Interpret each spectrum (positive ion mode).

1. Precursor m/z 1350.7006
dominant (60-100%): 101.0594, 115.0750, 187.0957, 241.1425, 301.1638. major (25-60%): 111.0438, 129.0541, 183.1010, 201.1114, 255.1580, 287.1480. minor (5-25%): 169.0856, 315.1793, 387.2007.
Small ions: 129.0541 C6H9O3+, 115.0750 C6H11O2+, 111.0438 C6H7O2+, 101.0594 C5H9O2+. Observed at 934 s.

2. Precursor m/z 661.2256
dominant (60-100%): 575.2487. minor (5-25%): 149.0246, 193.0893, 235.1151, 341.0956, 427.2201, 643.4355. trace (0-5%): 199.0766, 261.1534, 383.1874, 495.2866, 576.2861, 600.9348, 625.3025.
Ion formula probably C36H37O12+. A better scan would help confirm this. Some main peaks are unassigned, so the spectrum may be mixed. Observed at 911 s.

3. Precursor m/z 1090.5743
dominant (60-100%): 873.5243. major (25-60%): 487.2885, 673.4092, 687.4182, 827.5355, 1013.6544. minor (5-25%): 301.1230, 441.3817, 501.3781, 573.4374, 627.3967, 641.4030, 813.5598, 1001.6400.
Ion formula probably C53H88NO22+. (p = 0.78). Observed at 929 s.
Peak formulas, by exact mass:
827.5355 C41H79O16+
813.5598 C44H79NO12+•
687.4182 C35H61NO12+•
641.4030 C38H57O8+
627.3967 C33H57NO10+•
501.3781 C28H53O7+
487.2885 C25H43O9+

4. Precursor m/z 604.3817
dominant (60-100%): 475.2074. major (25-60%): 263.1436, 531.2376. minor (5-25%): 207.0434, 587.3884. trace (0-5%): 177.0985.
Ion formula C34H54NO8+; adduct and structure open. A better scan would help confirm this. Some main peaks are unassigned, so the spectrum may be mixed. Observed at 906 s.

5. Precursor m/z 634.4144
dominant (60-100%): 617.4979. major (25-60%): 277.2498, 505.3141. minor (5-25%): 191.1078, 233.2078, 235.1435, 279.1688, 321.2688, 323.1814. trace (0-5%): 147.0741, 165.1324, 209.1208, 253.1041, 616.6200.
Ion formula C32H60NO11+; adduct and structure open. A better scan would help confirm this. Observed at 910 s.

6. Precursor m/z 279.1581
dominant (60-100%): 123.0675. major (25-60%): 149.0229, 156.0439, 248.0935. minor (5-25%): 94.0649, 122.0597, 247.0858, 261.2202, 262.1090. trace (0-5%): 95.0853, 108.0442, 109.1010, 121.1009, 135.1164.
Ion formula C16H23O4+; adduct and structure open. A better scan would help confirm this. Some main peaks are unassigned, so the spectrum may be mixed. Observed at 918 s.

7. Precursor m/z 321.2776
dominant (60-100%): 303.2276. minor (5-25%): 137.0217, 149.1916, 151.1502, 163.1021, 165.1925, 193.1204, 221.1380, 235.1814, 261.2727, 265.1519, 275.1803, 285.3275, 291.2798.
Ion formula C21H37O2+; adduct and structure open. A better scan would help confirm this. Some main peaks are unassigned, so the spectrum may be mixed. Observed at 939 s.

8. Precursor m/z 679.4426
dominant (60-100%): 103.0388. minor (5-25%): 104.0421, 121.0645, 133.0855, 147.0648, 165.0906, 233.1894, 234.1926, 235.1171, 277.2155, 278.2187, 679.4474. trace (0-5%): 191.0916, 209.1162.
Ion formula probably C34H64NO12+. What was isolated is the M+1 isotope of that ion. (p = 0.70). Observed at 896 s.

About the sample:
Source: Homo sapiens
Mass spectrometer: LTQ Orbitrap Velos
Material: primary lung fibroblasts
Method: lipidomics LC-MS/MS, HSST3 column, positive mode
Time: 0 h
Treatment: icMERS-CoV infection
Dataset: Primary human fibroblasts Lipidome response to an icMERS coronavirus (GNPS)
